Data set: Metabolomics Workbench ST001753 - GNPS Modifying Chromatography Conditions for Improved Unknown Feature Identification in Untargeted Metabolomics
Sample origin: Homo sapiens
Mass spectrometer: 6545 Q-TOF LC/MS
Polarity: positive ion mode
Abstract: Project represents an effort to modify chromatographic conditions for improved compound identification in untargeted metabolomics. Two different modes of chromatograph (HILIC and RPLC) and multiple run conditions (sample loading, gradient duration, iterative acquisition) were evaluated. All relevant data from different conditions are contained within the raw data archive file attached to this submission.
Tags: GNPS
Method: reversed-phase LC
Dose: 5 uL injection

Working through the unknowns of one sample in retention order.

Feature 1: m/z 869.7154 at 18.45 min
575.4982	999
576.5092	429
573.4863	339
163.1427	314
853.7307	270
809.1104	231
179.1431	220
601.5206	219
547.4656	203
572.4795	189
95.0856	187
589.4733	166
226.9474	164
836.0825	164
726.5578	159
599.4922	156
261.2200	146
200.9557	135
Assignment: Small ions: 163.1427 C7H19N2O2+, 95.0856 C7H11+.

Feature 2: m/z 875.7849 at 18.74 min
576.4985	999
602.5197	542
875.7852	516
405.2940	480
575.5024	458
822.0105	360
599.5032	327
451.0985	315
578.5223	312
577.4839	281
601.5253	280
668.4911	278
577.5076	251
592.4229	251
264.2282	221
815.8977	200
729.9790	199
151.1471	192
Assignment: Ion formula probably C55H104NO6+. What was isolated is the M+1 isotope of that ion.

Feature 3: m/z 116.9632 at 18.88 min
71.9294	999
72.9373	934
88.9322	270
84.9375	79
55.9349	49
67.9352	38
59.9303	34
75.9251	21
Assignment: Reads as inorganic or metal-containing ion. Confidence 0.80.

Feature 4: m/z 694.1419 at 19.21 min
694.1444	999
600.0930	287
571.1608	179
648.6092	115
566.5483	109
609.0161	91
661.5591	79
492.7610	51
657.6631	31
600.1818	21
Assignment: Tentatively c1ccc(OP2(Oc3ccccc3)=NP(Oc3ccccc3)(Oc3ccccc3)=NP(Oc3ccccc3)(Oc3ccccc3)=N2)cc1 (C36H30N3O6P3, [M+H]+).

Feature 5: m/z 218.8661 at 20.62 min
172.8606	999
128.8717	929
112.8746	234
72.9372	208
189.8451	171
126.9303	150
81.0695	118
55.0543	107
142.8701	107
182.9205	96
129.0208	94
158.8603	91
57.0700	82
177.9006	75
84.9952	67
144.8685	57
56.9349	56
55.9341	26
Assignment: Reads as inorganic or metal-containing ion. Confidence 0.80.
